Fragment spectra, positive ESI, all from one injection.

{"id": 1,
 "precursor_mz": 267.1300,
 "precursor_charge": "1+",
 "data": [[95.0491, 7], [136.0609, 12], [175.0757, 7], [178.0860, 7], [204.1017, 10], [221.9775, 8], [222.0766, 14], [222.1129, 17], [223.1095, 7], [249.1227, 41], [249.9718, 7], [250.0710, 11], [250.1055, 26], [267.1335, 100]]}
Small ions: 95.0491 C6H7O+. Retention 2.3 min.

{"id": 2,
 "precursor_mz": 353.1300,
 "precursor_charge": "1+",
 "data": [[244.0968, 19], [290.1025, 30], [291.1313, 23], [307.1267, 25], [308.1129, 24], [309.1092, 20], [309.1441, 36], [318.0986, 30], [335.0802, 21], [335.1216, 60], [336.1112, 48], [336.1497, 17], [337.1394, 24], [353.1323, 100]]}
Ion formula probably C17H19F2N2O4+. Retention 2.3 min.

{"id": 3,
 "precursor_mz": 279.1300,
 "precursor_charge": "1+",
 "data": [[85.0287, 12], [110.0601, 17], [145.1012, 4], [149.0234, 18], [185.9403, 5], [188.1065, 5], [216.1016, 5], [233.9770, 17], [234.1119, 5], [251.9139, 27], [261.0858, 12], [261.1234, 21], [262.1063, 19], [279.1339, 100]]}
Small ions: 110.0601 C6H8NO+, 85.0287 C4H5O2+. Retention 2.4 min.

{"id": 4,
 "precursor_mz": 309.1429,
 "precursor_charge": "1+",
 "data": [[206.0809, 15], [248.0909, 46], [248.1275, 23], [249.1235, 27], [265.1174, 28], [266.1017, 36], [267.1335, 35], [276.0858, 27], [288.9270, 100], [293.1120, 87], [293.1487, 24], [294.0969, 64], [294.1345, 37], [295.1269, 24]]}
Ion formula probably C15H21N2O5+. This scan alone may not settle the call. Retention 2.4 min.
Peaks:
- 206.0809: C11H12NO3+ (C4H9NO2 lost)
- 248.0909: C13H14NO4+ (C2H7NO lost)
- 248.1275: C14H18NO3+ (CH3NO2 lost)
- 249.1235: C13H17N2O3+ (C2H4O2 lost)
- 265.1174: C13H17N2O4+ (C2H4O lost)
- 266.1017: C13H16NO5+ (C2H5N lost)
- 267.1335: C13H19N2O4+ (C2H2O lost)
- 293.1120: C14H17N2O5+ (CH4 lost)

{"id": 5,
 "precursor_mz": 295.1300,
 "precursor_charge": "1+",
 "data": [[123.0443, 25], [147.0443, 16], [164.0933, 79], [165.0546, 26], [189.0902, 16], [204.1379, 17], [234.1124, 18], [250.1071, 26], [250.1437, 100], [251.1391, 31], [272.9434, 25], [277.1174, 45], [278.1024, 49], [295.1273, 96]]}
Ion formula probably C14H19N2O5+. Retention 2.4 min.
Peaks:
- 123.0443: C7H7O2+ (C7H12N2O3 lost)
- 147.0443: C9H7O2+ (C5H12N2O3 lost)
- 165.0546: C9H9O3+ (C5H10N2O2 lost)
- 189.0902: C12H13O2+ (C2H6N2O3 lost)
- 204.1379: C13H18NO+ (CHNO4 lost)
- 234.1124: C13H16NO3+ (CH3NO2 lost)
- 250.1071: C13H16NO4+ (CH3NO lost)
- 251.1391: C13H19N2O3+ (CO2 lost)
- 277.1174: C14H17N2O4+ (H2O lost)
- 278.1024: C14H16NO5+ (NH3 lost)
- 295.1273: C14H19N2O5+ (precursor)

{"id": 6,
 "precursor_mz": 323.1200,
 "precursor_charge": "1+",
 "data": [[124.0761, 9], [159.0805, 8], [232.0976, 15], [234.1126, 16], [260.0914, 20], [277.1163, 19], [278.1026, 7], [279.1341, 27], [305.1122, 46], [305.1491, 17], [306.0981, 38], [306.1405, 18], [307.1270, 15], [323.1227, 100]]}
Losses from the precursor: CH2O2 to 277.1163. Small ions: 124.0761 C7H10NO+. Retention 2.4 min.

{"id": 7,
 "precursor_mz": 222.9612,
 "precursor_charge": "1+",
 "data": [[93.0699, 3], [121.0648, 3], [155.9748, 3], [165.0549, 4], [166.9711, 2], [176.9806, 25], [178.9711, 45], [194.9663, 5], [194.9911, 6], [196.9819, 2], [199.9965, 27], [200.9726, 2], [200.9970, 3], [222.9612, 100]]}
Reads as inorganic or metal-containing ion. Retention 2.4 min.

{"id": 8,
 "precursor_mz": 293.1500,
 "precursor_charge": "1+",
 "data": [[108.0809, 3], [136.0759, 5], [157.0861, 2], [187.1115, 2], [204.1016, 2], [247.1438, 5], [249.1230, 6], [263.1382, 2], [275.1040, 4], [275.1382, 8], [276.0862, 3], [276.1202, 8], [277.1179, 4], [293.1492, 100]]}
Ion formula probably C15H21N2O4+. This scan alone may not settle the call. Retention 2.4 min.
Chance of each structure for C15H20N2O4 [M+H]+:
- Epiderstatin, CC1CC(C)C(O)=NC1=CC(=O)CC1CC(=O)N=C(O)C1: 0.06
- Bripiodionen, CC(C)C1OC(=C2C(=O)C(CC(N)=O)N=C2O)C=CC1C: 0.04
- CC1CC(C)C(O)=C(C(=N)CC2CC(=O)NC(=O)C2)C1=O: 0.03
- something else: 0.87
Peaks:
- 108.0809: C7H10N+ (C8H11NO4 lost)
- 136.0759: C8H10NO+ (C7H11NO3 lost)
- 157.0861: C8H13O3+ (C7H8N2O lost)
- 187.1115: C13H15O+ (C2H6N2O3 lost)
- 204.1016: C12H14NO2+ (C3H7NO2 lost)
- 247.1438: C14H19N2O2+ (CH2O2 lost)
- 249.1230: C13H17N2O3+ (C2H4O lost)
- 263.1382: C14H19N2O3+ (CH2O lost)
- 275.1382: C15H19N2O3+ (H2O lost)
- 277.1179: C14H17N2O4+ (CH4 lost)
- 293.1492: C15H21N2O4+ (precursor)

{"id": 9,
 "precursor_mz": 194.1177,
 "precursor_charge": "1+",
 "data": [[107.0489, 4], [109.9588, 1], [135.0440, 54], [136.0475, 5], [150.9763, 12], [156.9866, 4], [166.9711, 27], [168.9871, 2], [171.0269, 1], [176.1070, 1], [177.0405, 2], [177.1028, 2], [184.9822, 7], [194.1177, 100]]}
Ion formula probably C11H16NO2+. Retention 2.4 min.
Peaks:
- 107.0489: C7H7O+ (C4H9NO lost)
- 135.0440: C8H7O2+ (C3H9N lost)
- 194.1177: C11H16NO2+ (precursor)

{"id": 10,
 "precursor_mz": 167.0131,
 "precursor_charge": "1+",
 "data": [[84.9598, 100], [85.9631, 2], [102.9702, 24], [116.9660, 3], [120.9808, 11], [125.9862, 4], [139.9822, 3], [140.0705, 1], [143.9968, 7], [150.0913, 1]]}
Reads as inorganic or metal-containing ion. Retention 2.5 min.

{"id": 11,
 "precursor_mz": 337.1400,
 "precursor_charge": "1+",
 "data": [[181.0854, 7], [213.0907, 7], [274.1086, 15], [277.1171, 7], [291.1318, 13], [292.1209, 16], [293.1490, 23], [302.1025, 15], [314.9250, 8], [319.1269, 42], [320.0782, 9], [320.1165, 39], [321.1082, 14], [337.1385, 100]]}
Ion formula probably C16H21N2O6+. This scan alone may not settle the call. Retention 2.5 min.
Peaks:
- 181.0854: C10H13O3+ (C6H8N2O3 lost)
- 213.0907: C14H13O2+ (C2H8N2O4 lost)
- 274.1086: C15H16NO4+ (CH5NO2 lost)
- 277.1171: C14H17N2O4+ (C2H4O2 lost)
- 293.1490: C15H21N2O4+ (CO2 lost)
- 302.1025: C16H16NO5+ (H2O + NH3 lost)
- 321.1082: C15H17N2O6+ (CH4 lost)
- 337.1385: C16H21N2O6+ (precursor)

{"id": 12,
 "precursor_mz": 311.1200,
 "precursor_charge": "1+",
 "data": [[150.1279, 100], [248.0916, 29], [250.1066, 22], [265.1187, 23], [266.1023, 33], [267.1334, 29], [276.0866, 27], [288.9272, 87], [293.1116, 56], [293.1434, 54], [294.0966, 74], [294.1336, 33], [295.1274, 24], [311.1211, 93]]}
Unknown. Retention 2.5 min.

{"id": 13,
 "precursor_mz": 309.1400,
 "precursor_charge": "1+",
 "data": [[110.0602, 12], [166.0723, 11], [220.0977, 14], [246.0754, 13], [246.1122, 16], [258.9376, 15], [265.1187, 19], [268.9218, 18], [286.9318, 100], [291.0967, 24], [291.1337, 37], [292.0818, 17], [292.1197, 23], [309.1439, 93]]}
Small ions: 166.0723 C6H8N5O+, 110.0602 C6H8NO+. Retention 2.5 min.

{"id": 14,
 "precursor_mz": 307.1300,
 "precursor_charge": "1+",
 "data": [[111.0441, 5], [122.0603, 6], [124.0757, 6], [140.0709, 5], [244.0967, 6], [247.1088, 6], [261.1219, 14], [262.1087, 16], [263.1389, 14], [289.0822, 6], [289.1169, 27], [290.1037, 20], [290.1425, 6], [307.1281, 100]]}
Ion formula probably C15H19N2O5+. This scan alone may not settle the call. Retention 2.5 min.
Peaks:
- 111.0441: C6H7O2+ (C9H12N2O3 lost)
- 122.0603: C7H8NO+ (C8H11NO4 lost)
- 124.0757: C7H10NO+ (C8H9NO4 lost)
- 140.0709: C7H10NO2+ (C8H9NO3 lost)
- 244.0967: C14H14NO3+ (CH5NO2 lost)
- 247.1088: C13H15N2O3+ (C2H4O2 lost)
- 263.1389: C14H19N2O3+ (CO2 lost)
- 290.1037: C15H16NO5+ (NH3 lost)
- 307.1281: C15H19N2O5+ (precursor)

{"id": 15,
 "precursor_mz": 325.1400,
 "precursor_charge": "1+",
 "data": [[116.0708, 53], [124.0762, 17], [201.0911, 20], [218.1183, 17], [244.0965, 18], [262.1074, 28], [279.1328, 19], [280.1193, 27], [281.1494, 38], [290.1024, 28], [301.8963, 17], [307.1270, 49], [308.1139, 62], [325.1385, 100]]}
Ion C15H21N2O6+, likely [M+H]+ of C15H20N2O6; structure open. Retention 2.5 min.
Peaks:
- 116.0708: C5H10NO2+
- 124.0762: C7H10NO+
- 201.0911: C13H13O2+ (C2H8N2O4 lost)
- 218.1183: C13H16NO2+ (C2H5NO4 lost)
- 244.0965: C14H14NO3+ (CH7NO3 lost)
- 262.1074: C14H16NO4+ (CH5NO2 lost)
- 279.1328: C14H19N2O4+ (CH2O2 lost)
- 280.1193: C14H18NO5+ (CH3NO lost)
- 281.1494: C14H21N2O4+ (CO2 lost)
- 290.1024: C15H16NO5+ (H2O + NH3 lost)
- 308.1139: C15H18NO6+ (NH3 lost)
- 325.1385: C15H21N2O6+ (precursor)

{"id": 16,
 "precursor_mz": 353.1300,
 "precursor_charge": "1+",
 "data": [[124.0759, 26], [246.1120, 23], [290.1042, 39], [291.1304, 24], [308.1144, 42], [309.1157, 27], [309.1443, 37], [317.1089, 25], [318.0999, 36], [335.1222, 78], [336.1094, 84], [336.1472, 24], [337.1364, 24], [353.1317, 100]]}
Ion formula probably C17H19F2N2O4+. This scan alone may not settle the call. Retention 2.5 min.

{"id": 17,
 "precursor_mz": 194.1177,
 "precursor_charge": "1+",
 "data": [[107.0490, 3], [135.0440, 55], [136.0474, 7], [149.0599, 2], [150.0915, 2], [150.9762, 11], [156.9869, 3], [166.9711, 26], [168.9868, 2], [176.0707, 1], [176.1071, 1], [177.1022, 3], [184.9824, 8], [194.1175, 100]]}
Ion formula probably C11H16NO2+. Retention 2.5 min.
Peaks:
- 107.0490: C7H7O+ (C4H9NO lost)
- 135.0440: C8H7O2+ (C3H9N lost)
- 194.1175: C11H16NO2+ (precursor)

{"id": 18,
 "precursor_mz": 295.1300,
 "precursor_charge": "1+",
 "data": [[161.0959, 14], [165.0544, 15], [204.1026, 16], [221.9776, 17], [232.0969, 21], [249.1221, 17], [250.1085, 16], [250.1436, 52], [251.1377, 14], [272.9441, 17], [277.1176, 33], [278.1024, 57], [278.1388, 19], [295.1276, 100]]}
Likely calcium adduct ion: CaC11H24N2O3Na+. Retention 2.5 min.

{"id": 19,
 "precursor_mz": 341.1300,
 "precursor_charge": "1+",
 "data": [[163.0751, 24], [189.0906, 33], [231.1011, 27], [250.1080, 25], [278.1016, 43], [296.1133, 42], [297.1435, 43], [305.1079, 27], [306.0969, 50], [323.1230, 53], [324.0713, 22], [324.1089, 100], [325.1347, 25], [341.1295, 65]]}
Reads as metal adduct ion. Retention 2.6 min.

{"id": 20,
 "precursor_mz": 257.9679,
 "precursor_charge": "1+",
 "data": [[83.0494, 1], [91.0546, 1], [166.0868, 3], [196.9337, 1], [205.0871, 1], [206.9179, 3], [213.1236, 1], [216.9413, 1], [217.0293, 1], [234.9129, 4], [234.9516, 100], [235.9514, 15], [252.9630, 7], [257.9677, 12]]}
Reads as inorganic or metal-containing ion. This scan alone may not settle the call. Retention 2.6 min.

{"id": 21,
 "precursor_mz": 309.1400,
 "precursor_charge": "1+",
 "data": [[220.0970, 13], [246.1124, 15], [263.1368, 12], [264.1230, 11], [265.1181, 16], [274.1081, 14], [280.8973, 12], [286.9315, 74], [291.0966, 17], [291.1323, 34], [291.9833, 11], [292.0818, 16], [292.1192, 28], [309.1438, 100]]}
No confident match or formula. Retention 2.6 min.

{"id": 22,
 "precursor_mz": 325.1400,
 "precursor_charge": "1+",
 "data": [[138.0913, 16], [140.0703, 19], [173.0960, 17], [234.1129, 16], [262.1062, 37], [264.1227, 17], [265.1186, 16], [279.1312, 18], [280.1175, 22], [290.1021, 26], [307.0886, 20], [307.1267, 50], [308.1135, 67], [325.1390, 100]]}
Ion C15H21N2O6+, likely [M+H]+ of C15H20N2O6; structure open. Retention 2.6 min.
Peaks:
- 138.0913: C8H12NO+ (C7H9NO5 lost)
- 140.0703: C7H10NO2+ (C8H11NO4 lost)
- 173.0960: C12H13O+ (C3H8N2O5 lost)
- 234.1129: C13H16NO3+ (C2H5NO3 lost)
- 264.1227: C14H18NO4+ (CH3NO2 lost)
- 265.1186: C13H17N2O4+ (C2H4O2 lost)
- 280.1175: C14H18NO5+ (CH3NO lost)
- 290.1021: C15H16NO5+ (H2O + NH3 lost)
- 308.1135: C15H18NO6+ (NH3 lost)
- 325.1390: C15H21N2O6+ (precursor)

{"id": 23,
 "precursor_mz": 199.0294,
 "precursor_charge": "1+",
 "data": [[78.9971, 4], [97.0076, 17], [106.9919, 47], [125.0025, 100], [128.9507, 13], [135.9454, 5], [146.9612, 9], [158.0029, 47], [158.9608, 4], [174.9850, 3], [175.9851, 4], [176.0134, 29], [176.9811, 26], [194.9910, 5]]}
Reads as inorganic or metal-containing ion. This scan alone may not settle the call. Retention 2.6 min.

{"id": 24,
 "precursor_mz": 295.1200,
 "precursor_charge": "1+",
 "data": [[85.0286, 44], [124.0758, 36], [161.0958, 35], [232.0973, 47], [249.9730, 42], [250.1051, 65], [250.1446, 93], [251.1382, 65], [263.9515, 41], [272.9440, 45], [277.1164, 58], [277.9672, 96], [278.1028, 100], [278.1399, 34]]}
Likely calcium adduct ion: CaC12H21N3O3+. Retention 2.6 min.

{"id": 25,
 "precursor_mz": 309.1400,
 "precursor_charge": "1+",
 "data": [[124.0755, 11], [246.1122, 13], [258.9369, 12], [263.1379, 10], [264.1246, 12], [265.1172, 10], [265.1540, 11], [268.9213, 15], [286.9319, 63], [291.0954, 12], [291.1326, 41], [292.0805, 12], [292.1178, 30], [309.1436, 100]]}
No confident match or formula. Retention 2.7 min.

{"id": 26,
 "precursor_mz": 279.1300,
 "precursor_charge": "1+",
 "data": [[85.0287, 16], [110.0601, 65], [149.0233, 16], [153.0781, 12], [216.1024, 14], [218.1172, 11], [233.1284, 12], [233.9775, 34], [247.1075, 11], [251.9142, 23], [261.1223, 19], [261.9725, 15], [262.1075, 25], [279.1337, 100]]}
Small ions: 110.0601 C6H8NO+, 85.0287 C4H5O2+. Retention 2.7 min.

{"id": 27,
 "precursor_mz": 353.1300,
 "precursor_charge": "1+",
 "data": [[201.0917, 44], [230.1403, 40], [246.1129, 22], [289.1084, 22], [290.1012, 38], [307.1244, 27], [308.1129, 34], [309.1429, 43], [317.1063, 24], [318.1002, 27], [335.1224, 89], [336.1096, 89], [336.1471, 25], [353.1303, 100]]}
Ion formula probably C17H19F2N2O4+. Retention 2.7 min.

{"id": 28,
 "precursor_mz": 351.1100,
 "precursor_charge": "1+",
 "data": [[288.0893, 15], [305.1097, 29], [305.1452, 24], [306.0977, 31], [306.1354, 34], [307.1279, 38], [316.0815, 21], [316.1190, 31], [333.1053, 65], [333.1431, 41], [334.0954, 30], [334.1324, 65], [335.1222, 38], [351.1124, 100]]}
Unassigned. Retention 2.7 min.

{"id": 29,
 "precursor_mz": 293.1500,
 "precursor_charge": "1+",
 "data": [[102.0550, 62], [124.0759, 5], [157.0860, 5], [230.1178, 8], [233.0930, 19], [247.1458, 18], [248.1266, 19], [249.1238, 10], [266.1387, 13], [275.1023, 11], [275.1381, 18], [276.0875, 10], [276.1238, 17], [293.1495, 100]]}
Ion C15H21N2O4+, likely [M+H]+ of C15H20N2O4; structure open. This scan alone may not settle the call. Retention 2.7 min.
Chance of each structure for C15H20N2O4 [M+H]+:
- Epiderstatin, CC1CC(C)C(O)=NC1=CC(=O)CC1CC(=O)N=C(O)C1: 0.06
- Bripiodionen, CC(C)C1OC(=C2C(=O)C(CC(N)=O)N=C2O)C=CC1C: 0.05
- CC1CC(C)C(O)=C(C(=N)CC2CC(=O)NC(=O)C2)C1=O: 0.03
- Fusarochromanone, CC1(C)CC(=O)c2c(ccc(C(=O)CC(N)CO)c2N)O1: 0.03
- something else: 0.83
Peaks:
- 102.0550: C4H8NO2+ (C11H13NO2 lost)
- 124.0759: C7H10NO+ (C8H11NO3 lost)
- 157.0860: C8H13O3+ (C7H8N2O lost)
- 230.1178: C14H16NO2+ (CH5NO2 lost)
- 233.0930: C12H13N2O3+ (C3H8O lost)
- 249.1238: C13H17N2O3+ (C2H4O lost)
- 266.1387: C14H20NO4+ (HCN lost)
- 275.1381: C15H19N2O3+ (H2O lost)
- 276.1238: C15H18NO4+ (NH3 lost)
- 293.1495: C15H21N2O4+ (precursor)

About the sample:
Source given for the study: environmental samples
MS platform: Q Exactive
Preparation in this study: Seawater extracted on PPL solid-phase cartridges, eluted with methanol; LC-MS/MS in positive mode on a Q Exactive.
Extract: PPL solid-phase extraction
Material: seawater dissolved organic matter
Method: positive mode
Data set: Marine DOM Hawaii K-Bay Survey
MassIVE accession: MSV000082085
